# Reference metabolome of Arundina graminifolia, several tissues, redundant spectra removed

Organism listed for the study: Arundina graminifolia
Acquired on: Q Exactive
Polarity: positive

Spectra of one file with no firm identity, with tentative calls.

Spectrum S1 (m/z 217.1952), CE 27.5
large [25-100%]: [81.0706 [C6H9+ (C10H16 lost)], 93.0705 [C7H9+ (C9H16 lost)], 95.0861 [C7H11+ (C9H14 lost)], 105.0704 [C8H9+ (C8H16 lost)], 107.0860 [C8H11+ (C8H14 lost)], 109.1016 [C8H13+ (C8H12 lost)], 119.0858 [C9H11+ (C7H14 lost)], 121.1015 [C9H13+ (C7H12 lost)], 147.1170 [C11H15+ (C5H10 lost)], 155.0704, 161.1326 [C12H17+ (C4H8 lost)], 217.1952 [C16H25+ (precursor)]]
small [0-25%]: [67.0551 [C5H7+ (C11H18 lost)], 123.1173 [C9H15+ (C7H10 lost)]]
-> Tentative composition C16H25+.

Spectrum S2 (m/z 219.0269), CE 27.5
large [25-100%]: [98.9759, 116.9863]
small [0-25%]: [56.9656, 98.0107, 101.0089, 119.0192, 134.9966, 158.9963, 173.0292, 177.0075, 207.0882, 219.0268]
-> Reads as calcium adduct ion (CaC3H12N2O5Na+).

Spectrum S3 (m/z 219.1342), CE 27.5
large [25-100%]: [86.0971 [C5H12N+ (C4H7NO4 lost)], 98.9759]
small [0-25%]: [56.9657, 61.0293, 69.0707 [C5H9+ (C4H10N2O4 lost)], 74.0609, 85.0291, 110.9758, 115.0070, 116.9863, 128.9859, 158.9967, 177.0075, 177.0438]
-> Tentative composition C9H19N2O4+. Likely class: Carboxylic acids and derivatives.

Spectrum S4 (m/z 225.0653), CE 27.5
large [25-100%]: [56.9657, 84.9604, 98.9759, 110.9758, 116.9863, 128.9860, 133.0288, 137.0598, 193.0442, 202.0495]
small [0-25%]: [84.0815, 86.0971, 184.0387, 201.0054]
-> Small ions: 86.0971 C5H12N+, 84.0815 C5H10N+. Possible markers: 86.0971 (leucine or isoleucine immonium), 84.0815 (lysine or pipecolate immonium).

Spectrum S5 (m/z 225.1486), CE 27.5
large [25-100%]: [83.0498 [C5H7O+ (C8H14O2 lost)], 109.0652 [C7H9O+ (C6H12O2 lost)], 123.0807 [C8H11O+ (C5H10O2 lost)]]
small [0-25%]: [81.0706 [C6H9+ (C7H12O3 lost)], 91.0549 [C7H7+ (C6H14O3 lost)], 95.0861 [C7H11+ (C6H10O3 lost)], 99.0809 [C6H11O+ (C7H10O2 lost)], 107.0859 [C8H11+ (C5H10O3 lost)], 111.0445 [C6H7O2+ (C7H14O lost)], 121.1013 [C9H13+ (C4H8O3 lost)], 125.0963 [C8H13O+ (C5H8O2 lost)], 149.0962 [C10H13O+ (C3H8O2 lost)], 167.1067 [C10H15O2+ (C3H6O lost)], 225.1478 [C13H21O3+ (precursor)]]
-> Tentative composition C13H21O3+. This spectrum alone may not be enough to confirm it.

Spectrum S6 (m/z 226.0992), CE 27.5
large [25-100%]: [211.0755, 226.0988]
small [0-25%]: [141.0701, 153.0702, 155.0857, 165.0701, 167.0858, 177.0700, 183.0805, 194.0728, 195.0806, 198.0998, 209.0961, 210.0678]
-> Reads as calcium adduct ion (CaC9H18N2O2+).

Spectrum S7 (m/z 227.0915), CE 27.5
large [25-100%]: [73.0292 [C3H5O2+ (C8H10O3 lost)], 140.0470 [C7H8O3+•], 155.0704 [C8H11O3+ (*c1cc(OC)c(O)c(OC)c1)], 181.0497 [C9H9O4+ (C2H6O lost)]]
small [0-25%]: [55.0187 [C3H3O+ (C8H12O4 lost)], 65.0395 [C5H5+ (C6H10O5 lost)], 67.0551, 85.0291 [C4H5O2+ (C7H10O3 lost)], 95.0498 [C6H7O+ (C5H8O4 lost)], 123.0444 [C7H7O2+ (C4H8O3 lost)], 142.0261, 153.0544, 209.0809 [C11H13O4+ (H2O lost)], 227.0912 [C11H15O5+ (precursor)]]
-> [M+H]+ of C11H14O5, probably COc1cc(C(=O)CCO)cc(OC)c1O. Likely class: Organooxygen compounds.
Ranked candidates for C11H14O5 [M+H]+: 0.73 COc1cc(C(=O)CCO)cc(OC)c1O | 0.27 something else

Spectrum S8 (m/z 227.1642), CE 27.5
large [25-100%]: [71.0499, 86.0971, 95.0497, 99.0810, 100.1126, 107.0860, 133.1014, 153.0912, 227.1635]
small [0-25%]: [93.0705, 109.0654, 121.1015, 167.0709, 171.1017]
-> Precursor loses C4H8 to 171.1017. Small ions: 171.1017 C9H15O3+, 121.1015 C9H13+, 109.0654 C7H9O+, 107.0860 C8H11+, 99.0810 C6H11O+, 95.0497 C6H7O+, 93.0705 C7H9+.

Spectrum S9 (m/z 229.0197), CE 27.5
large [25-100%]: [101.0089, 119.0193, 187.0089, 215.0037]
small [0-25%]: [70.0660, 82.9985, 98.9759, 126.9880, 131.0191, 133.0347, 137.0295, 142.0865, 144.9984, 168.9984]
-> Precursor loses C2H2O to 187.0089, C2H4O2 to 168.9984.

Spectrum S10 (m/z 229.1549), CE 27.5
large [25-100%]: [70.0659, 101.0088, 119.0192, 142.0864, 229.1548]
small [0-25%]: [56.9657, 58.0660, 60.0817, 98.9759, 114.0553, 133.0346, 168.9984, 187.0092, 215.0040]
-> Tentative composition C11H21N2O3+. This spectrum alone may not be enough to confirm it.

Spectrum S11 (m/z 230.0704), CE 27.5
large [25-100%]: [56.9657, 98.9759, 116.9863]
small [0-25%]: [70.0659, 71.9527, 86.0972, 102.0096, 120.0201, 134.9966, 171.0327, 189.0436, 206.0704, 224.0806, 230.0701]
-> Reads as calcium adduct ion (CaC8H16NO4+).

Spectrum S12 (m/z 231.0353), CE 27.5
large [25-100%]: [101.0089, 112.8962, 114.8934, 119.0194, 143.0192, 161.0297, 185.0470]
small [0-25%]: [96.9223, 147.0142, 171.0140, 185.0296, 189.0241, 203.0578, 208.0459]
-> Precursor loses C2H2O to 189.0241, CH2O2 to 185.0296, C2H4O2 to 171.0140.

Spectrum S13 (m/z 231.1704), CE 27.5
large [25-100%]: [84.0451 [C4H6NO+ (C7H17NO2 lost)], 102.1283 [C6H16N+ (C5H7NO3 lost)], 130.0501 [C5H8NO3+ (C6H15N lost)], 214.1440 [C11H20NO3+ (NH3 lost)], 231.1707 [C11H23N2O3+ (precursor)]]
small [0-25%]: [56.0504 [C3H6N+ (C8H17NO3 lost)], 57.0708, 69.0344 [C4H5O+ (C7H18N2O2 lost)], 81.0342 [C5H5O+ (C6H18N2O2 lost)], 85.0291 [C4H5O2+ (C7H18N2O lost)], 85.1019 [C6H13+ (C5H10N2O3 lost)], 102.0555 [C4H8NO2+ (C7H15NO lost)], 185.1653 [C10H21N2O+ (CH2O2 lost)], 213.0550]
-> [M+H]+ of C11H22N2O3; best candidate, uncertain: 2-amino-5-(hexylamino)-5-oxopentanoic acid, CCCCCCNC(=O)CCC(N)C(=O)O. Likely class: Carboxylic acids and derivatives.
Ranked candidates for C11H22N2O3 [M+H]+: 0.55 2-amino-5-(hexylamino)-5-oxopentanoic acid, CCCCCCNC(=O)CCC(N)C(=O)O | 0.45 something else

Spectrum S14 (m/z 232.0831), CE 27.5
large [25-100%]: [81.0342 [C5H5O+ (C5H5N5O lost)]]
small [0-25%]: [53.0395 [C4H5+ (C6H5N5O2 lost)], 164.0568 [C6H6N5O+ (C4H4O lost)], 232.0838 [C10H10N5O2+ (precursor)]]
-> Likely formula C10H9N5O2 ([M+H]+, ion C10H10N5O2+).

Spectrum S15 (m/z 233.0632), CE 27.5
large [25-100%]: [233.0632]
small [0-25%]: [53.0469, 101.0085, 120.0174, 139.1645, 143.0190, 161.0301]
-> Tentative composition C7H14NaO7+. This spectrum alone may not be enough to confirm it.

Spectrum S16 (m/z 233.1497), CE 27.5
large [25-100%]: [74.0608 [C3H8NO+ (C7H13NO3 lost)]]
small [0-25%]: [56.0504 [C3H6N+ (C7H15NO4 lost)], 57.0344, 58.0660, 70.0066, 84.0452 [C4H6NO+ (C6H15NO3 lost)], 86.0971 [C5H12N+ (C5H9NO4 lost)], 101.0718, 132.1021 [C6H14NO2+ (C4H7NO2 lost)], 187.1443 [C9H19N2O2+ (CH2O2 lost)], 215.1390, 233.1493 [C10H21N2O4+ (precursor)]]
-> Likely formula C10H20N2O4 ([M+H]+, ion C10H21N2O4+). Likely class: Carboxylic acids and derivatives.
Ranked candidates for C10H20N2O4 [M+H]+: 0.30 Threonylleucine, CC(C)CC(NC(=O)C(N)C(C)O)C(=O)O | 0.10 Thr-Ile, CCC(C)C(NC(=O)C(N)C(C)O)C(=O)O | 0.60 something else

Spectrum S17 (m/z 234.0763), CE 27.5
large [25-100%]: [120.0811 [C8H10N+ (C4H2O4 lost)]]
small [0-25%]: [87.0082, 93.0704, 103.0547 [C8H7+ (C4H5NO4 lost)], 118.0656 [C8H8N+ (C4H4O4 lost)], 128.0498, 130.0650, 131.0493, 144.0809 [C10H10N+ (C2H2O4 lost)], 146.0602 [C9H8NO+ (C3H4O3 lost)], 148.0756, 188.0708 [C11H10NO2+ (CH2O2 lost)], 206.0814 [C11H12NO3+ (CO lost)]]
-> [M+H-H2O]+ of C12H13NO5; best candidate, uncertain: n-carboxyacetyl-d-phenylalanine, O=C(O)CC(=O)NC(Cc1ccccc1)C(=O)O. Likely class: Carboxylic acids and derivatives.
Ranked candidates for C12H13NO5 [M+H-H2O]+: 0.53 n-carboxyacetyl-d-phenylalanine, O=C(O)CC(=O)NC(Cc1ccccc1)C(=O)O | 0.47 something else

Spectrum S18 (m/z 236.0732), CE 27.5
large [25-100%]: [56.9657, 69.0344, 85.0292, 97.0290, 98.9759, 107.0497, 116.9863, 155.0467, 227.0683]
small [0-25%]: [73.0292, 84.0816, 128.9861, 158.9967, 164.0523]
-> Small ions: 107.0497 C7H7O+, 97.0290 C5H5O2+.

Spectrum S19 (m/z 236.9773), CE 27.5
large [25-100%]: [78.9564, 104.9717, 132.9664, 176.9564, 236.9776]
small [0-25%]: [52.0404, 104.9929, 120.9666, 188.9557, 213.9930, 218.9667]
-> Precursor loses H2O to 218.9667, C2H4O2 to 176.9564. Ranked ion formulas (unconfirmed): C4H7NaO8P+ 0.83. If right, neutral C4H7O8P, [M+Na]+. Under C4H7NaO8P+: fragments: 218.9667 C4H5NaO7P+, 188.9557 C3H3NaO6P+, 176.9564 C2H3NaO6P+, 132.9664 CH3NaO4P+, 104.9717 H3NaO3P+.

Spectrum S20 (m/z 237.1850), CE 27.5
large [25-100%]: [69.0343 [C4H5O+ (C11H20O lost)], 71.0500 [C4H7O+ (C11H18O lost)], 81.0706 [C6H9+ (C9H16O2 lost)], 93.0705 [C7H9+ (C8H16O2 lost)], 105.0703 [C8H9+ (C7H16O2 lost)], 107.0859 [C8H11+ (C7H14O2 lost)], 127.1120 [C8H15O+ (C7H10O lost)], 133.1014 [C10H13+ (C5H12O2 lost)], 151.1119 [C10H15O+ (C5H10O lost)], 193.0498]
small [0-25%]: [109.0654 [C7H9O+ (C8H16O lost)], 109.1017 [C8H13+ (C7H12O2 lost)], 145.1013, 155.1068 [C9H15O2+ (C6H10 lost)]]
-> The ion is C15H25O2+.

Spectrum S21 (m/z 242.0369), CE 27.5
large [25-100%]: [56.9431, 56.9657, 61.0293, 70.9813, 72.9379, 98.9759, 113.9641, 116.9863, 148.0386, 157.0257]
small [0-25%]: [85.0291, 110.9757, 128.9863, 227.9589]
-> Unassigned.

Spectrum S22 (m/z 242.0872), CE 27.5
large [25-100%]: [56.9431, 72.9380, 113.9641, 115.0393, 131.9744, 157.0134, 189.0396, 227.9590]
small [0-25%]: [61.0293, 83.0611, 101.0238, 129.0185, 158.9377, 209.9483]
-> Likely formula C7H12O8 ([M+NH4]+, ion C7H16NO8+). Some main peaks are unassigned, so the spectrum may be mixed.

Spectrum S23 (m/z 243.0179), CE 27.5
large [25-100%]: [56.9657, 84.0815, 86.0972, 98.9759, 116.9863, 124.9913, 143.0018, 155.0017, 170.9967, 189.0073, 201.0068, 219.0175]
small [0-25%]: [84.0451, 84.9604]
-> Precursor loses C2H2O to 201.0068. Small ions: 84.0451 C4H6NO+. Possible markers: 84.0451 (glutamate or glutamine fragment).

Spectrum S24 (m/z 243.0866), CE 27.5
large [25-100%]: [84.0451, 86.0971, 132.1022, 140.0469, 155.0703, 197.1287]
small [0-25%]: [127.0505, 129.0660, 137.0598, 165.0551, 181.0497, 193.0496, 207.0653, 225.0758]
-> Small ions: 155.0703 C8H11O3+, 127.0505 C5H7N2O2+, 84.0451 C4H6NO+. Possible markers: 84.0451 (glutamate or glutamine fragment).

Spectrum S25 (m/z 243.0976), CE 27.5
large [25-100%]: [84.0451 [C4H6NO+ (C6H9NO4 lost)], 86.0971 [C5H12N+ (C5H3NO5 lost)], 132.1022, 140.0469 [C7H8O3+•], 155.0704 [C8H11O3+ (C2H4N2O2 lost)], 197.1286]
small [0-25%]: [56.9657, 84.0814 [C5H10N+ (C5H5NO5 lost)], 98.9759, 127.0504 [C5H7N2O2+ (C5H8O3 lost)], 129.0660 [C5H9N2O2+ (C5H6O3 lost)], 137.0598 [C8H9O2+ (C2H6N2O3 lost)], 181.0497 [C9H9O4+ (CH6N2O lost)], 193.0496]
-> Tentative composition C10H15N2O5+.

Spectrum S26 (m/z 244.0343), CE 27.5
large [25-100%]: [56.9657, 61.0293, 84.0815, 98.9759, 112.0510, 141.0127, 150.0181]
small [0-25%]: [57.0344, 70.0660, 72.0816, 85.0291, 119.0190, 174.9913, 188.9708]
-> Small ions: 85.0291 C4H5O2+.

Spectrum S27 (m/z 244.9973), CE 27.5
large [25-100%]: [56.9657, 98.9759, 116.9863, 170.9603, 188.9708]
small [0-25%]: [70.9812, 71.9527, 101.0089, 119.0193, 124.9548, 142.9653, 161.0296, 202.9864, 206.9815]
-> Reads as calcium adduct ion (CaC7H9O7+).

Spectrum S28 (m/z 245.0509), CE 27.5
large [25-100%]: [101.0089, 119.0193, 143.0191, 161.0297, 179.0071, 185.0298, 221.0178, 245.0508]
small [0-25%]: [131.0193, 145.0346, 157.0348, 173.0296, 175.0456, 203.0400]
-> Precursor loses C2H2O to 203.0400, C2H4O2 to 185.0298.

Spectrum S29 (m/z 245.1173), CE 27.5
large [25-100%]: [121.0651 [C8H9O+ (C7H8O2 lost)], 137.0598 [C8H9O2+ (C7H8O lost)], 151.0755 [C9H11O2+ (C6H6O lost)], 245.1175 [C15H17O3+ (precursor)]]
small [0-25%]: [53.0395 [C4H5+ (C11H12O3 lost)], 91.0549 [C7H7+ (C8H10O3 lost)], 93.0705 [C7H9+ (C8H8O3 lost)], 95.0498 [C6H7O+ (C9H10O2 lost)], 103.0547 [C8H7+ (C7H10O3 lost)], 107.0496 [C7H7O+ (C8H10O2 lost)], 123.0806 [C8H11O+ (C7H6O2 lost)], 133.0651 [C9H9O+ (C6H8O2 lost)], 136.0520, 138.0680]
-> [M+H]+ of C15H16O3; best candidate, uncertain: Batatasin IV, COc1cc(O)cc(CCc2ccccc2O)c1. Likely class: Stilbenes.
Ranked candidates for C15H16O3 [M+H]+: 0.64 Batatasin IV, COc1cc(O)cc(CCc2ccccc2O)c1 | 0.19 batatasin III, COc1cc(O)cc(CCc2cccc(O)c2)c1 | 0.17 something else
